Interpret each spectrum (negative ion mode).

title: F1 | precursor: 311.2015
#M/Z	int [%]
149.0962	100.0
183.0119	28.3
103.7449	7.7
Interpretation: Likely formula C21H28O2 ([M-H]-, ion C21H27O2-). Likely class: Benzene and substituted derivatives. RT 10.8 min. Collision energy 30.
Chance of each structure for C21H28O2 [M-H]-: 2-[(3,5-diethyl-2-hydroxyphenyl)methyl]-4,6-diethylphenol, CCc1cc(CC)c(O)c(Cc2cc(CC)cc(CC)c2O)c1 10%; Cc1cc(Cc2cc(C)c(C(C)C)cc2O)c(O)cc1C(C)C 7%; 2-tert-butyl-6-[(3-tert-butyl-2-hydroxyphenyl)methyl]phenol, CC(C)(C)c1cccc(Cc2cccc(C(C)(C)C)c2O)c1O 6%; 4-tert-butyl-2-[(5-tert-butyl-2-hydroxyphenyl)methyl]phenol, CC(C)(C)c1ccc(O)c(Cc2cc(C(C)(C)C)ccc2O)c1 6%; not listed 71%
Fragment ions: 149.0962 = C10H13O- (C11H14O lost)

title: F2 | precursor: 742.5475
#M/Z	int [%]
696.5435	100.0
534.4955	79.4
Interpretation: The ion is C41H76NO10-. Likely class: Sphingolipids. RT 10.8 min. Collision energy 30.
Fragment ions: 696.5435 = C40H74NO8- (CH2O2 lost)

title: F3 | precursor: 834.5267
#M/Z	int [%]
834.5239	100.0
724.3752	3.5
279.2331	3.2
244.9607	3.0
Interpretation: Best ion formula, uncertain: C43H78O13P-. The selected precursor is its M+1 isotope peak. RT 10.8 min. Collision energy 30.

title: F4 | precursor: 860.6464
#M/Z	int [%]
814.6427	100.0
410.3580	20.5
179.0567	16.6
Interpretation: The ion is C47H90NO12-. Likely class: Sphingolipids. RT 10.8 min. Collision energy 30.
Fragment ions: 814.6427 = C46H88NO10- (CH2O2 lost); 179.0567 = C6H11O6-

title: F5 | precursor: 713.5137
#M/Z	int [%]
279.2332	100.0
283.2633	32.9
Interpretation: [M-H]- of PA 37:2, C40H75O8P. RT 10.9 min. Collision energy 30.
Fragment ions: 283.2633 = C18H35O2-; 279.2332 = C18H31O2-

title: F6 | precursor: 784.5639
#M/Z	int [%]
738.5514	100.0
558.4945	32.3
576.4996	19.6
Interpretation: The ion is C43H78NO11-. Likely class: Sphingolipids. RT 10.9 min. Collision energy 30.
Fragment ions: 738.5514 = C42H76NO9- (CH2O2 lost); 576.4996 = C36H66NO4-

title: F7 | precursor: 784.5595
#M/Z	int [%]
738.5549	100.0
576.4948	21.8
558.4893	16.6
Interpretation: Best ion formula, uncertain: C43H78NO11-. This scan alone may not settle the call. RT 10.9 min. Collision energy 30.
Fragment ions: 738.5549 = C42H76NO9- (CH2O2 lost); 558.4893 = C36H64NO3-

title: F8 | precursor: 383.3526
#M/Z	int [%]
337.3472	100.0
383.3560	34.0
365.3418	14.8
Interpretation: The ion is C24H47O3-. RT 10.9 min. Collision energy 30.
Fragment ions: 383.3560 = C24H47O3- (precursor); 365.3418 = C24H45O2- (H2O lost); 337.3472 = C23H45O- (CH2O2 lost)

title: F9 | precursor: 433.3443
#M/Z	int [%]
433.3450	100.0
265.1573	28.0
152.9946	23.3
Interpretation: Best ion formula, uncertain: C24H50O4P-. Likely class: Organic phosphoric acids and derivatives. RT 10.9 min. Collision energy 30.
Chance of each structure for C24H51O4P [M-H]-: didodecyl hydrogen phosphate, CCCCCCCCCCCCOP(=O)(O)OCCCCCCCCCCCC 46%; not listed 54%
Fragment ions: 433.3450 = C24H50O4P- (precursor); 265.1573 = C12H26O4P- (C12H24 lost)

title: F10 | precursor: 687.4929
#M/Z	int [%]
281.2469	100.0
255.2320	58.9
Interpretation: Likely formula C38H73O8P ([M-H]-, ion C38H72O8P-). Likely class: Glycerophospholipids. RT 10.9 min. Collision energy 30.
Chance of each structure for C38H73O8P [M-H]-: CCCCCCC=CCCCCCCCCCC(=O)OC(COC(=O)CCCCCCCCCCCCCCC)COP(=O)(O)OC 30%; CCCCCCCCC=CCCCCCCCC(=O)OCC(COP(=O)(O)OC)OC(=O)CCCCCCCCCCCCCCC (in silico) 5%; not listed 65%
Fragment ions: 281.2469 = C18H33O2-; 255.2320 = C16H31O2-

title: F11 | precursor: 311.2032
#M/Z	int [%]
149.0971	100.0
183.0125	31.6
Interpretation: Likely formula C21H28O2 ([M-H]-, ion C21H27O2-). Likely class: Benzene and substituted derivatives. RT 10.9 min. Collision energy 30.
Chance of each structure for C21H28O2 [M-H]-: 2-[(3,5-diethyl-2-hydroxyphenyl)methyl]-4,6-diethylphenol, CCc1cc(CC)c(O)c(Cc2cc(CC)cc(CC)c2O)c1 10%; Cc1cc(Cc2cc(C)c(C(C)C)cc2O)c(O)cc1C(C)C 7%; 2-tert-butyl-6-[(3-tert-butyl-2-hydroxyphenyl)methyl]phenol, CC(C)(C)c1cccc(Cc2cccc(C(C)(C)C)c2O)c1O 6%; 4-tert-butyl-2-[(5-tert-butyl-2-hydroxyphenyl)methyl]phenol, CC(C)(C)c1ccc(O)c(Cc2cc(C(C)(C)C)ccc2O)c1 6%; not listed 71%
Fragment ions: 149.0971 = C10H13O- (C11H14O lost)

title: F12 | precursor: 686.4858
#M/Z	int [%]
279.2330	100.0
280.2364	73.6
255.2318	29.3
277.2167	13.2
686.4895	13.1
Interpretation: Likely CCCCCC=CCC=CCCCCCCCC(=O)OC(COC(=O)CCCCCCCCCCCCCCC)COP(=O)(O)OC or a close isomer (C38H71O8P, [M-H]-). Likely class: Glycerophospholipids. The selected precursor is its M+1 isotope peak. RT 11.0 min. Collision energy 30.

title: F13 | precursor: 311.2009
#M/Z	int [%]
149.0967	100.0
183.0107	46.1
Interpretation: Likely formula C21H28O2 ([M-H]-, ion C21H27O2-). Likely class: Benzene and substituted derivatives. RT 11.0 min. Collision energy 30.
Chance of each structure for C21H28O2 [M-H]-: 2-[(3,5-diethyl-2-hydroxyphenyl)methyl]-4,6-diethylphenol, CCc1cc(CC)c(O)c(Cc2cc(CC)cc(CC)c2O)c1 10%; Cc1cc(Cc2cc(C)c(C(C)C)cc2O)c(O)cc1C(C)C 7%; 2-tert-butyl-6-[(3-tert-butyl-2-hydroxyphenyl)methyl]phenol, CC(C)(C)c1cccc(Cc2cccc(C(C)(C)C)c2O)c1O 6%; 4-tert-butyl-2-[(5-tert-butyl-2-hydroxyphenyl)methyl]phenol, CC(C)(C)c1ccc(O)c(Cc2cc(C(C)(C)C)ccc2O)c1 6%; not listed 71%
Fragment ions: 149.0967 = C10H13O- (C11H14O lost)

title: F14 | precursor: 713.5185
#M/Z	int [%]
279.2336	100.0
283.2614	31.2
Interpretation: Probably PA 37:2, C40H75O8P, as [M-H]-. This scan alone may not settle the call. RT 11.0 min. Collision energy 30.
Fragment ions: 279.2336 = C18H31O2-

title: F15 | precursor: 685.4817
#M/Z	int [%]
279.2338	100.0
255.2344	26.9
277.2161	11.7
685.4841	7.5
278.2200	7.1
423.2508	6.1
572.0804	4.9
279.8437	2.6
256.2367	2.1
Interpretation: A weak lead: PA 35:2, C38H71O8P, [M-H]-. RT 11.0 min. Collision energy 30.
Fragment ions: 685.4841 = C38H70O8P- (precursor); 423.2508 = C20H40O7P-; 279.2338 = C18H31O2-; 277.2161 = C18H29O2-

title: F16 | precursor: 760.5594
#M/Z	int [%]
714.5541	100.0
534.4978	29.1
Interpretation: The ion is C41H78NO11-. Likely class: Sphingolipids. This scan alone may not settle the call. RT 11.0 min. Collision energy 30.
Fragment ions: 714.5541 = C40H76NO9- (CH2O2 lost)

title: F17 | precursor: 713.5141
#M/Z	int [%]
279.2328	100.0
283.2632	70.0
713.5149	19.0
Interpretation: [M-H]- of PA 37:2, C40H75O8P. RT 11.1 min. Collision energy 30.
Fragment ions: 713.5149 = C40H74O8P- (precursor); 283.2632 = C18H35O2-; 279.2328 = C18H31O2-

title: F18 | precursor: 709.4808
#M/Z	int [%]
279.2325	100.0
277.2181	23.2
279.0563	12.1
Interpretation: Likely CCCCCC=CCC=CCCCCCCCC(=O)OCC(COP(=O)(O)OC)OC(=O)CCCCCCCC=CCC=CCCCCC or a close isomer (C40H71O8P, [M-H]-). Likely class: Glycerophospholipids. RT 11.1 min. Collision energy 30.
Chance of each structure for C40H71O8P [M-H]-: CCCCC=CCC=CCCCCCCCC(=O)OCC(COP(=O)(O)OCC)OC(=O)CCCCCCCC=CCC=CCCCCC 24%; CCCCCC=CCC=CCCCCCCCC(=O)OCC(COP(=O)(O)OC)OC(=O)CCCCCCCC=CCC=CCCCCC 9%; CCCC=CCC=CCCCCCCCC(=O)OCC(COP(=O)(O)OCCC)OC(=O)CCCCCCCC=CCC=CCCCCC 3%; not listed 64%
Fragment ions: 279.2325 = C18H31O2-; 277.2181 = C18H29O2-

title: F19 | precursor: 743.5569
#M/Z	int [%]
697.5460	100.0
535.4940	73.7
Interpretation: Probably HexCer 34:2;O2, C40H75NO8, as [M+HCOO]-. The selected precursor is its M+1 isotope peak. RT 11.1 min. Collision energy 30.

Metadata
Sample origin: Ipomoea batatas
Instrument: Shimadzu LCMS-9030
Material: leaves
Method: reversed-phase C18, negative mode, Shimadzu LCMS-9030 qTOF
Extract: 80% methanol
Strain: Bellevue
Sample: chromatography: Reversed phase; Shim pack Velox C18 (100 x 2.1 mm, 2.7 um)
Study: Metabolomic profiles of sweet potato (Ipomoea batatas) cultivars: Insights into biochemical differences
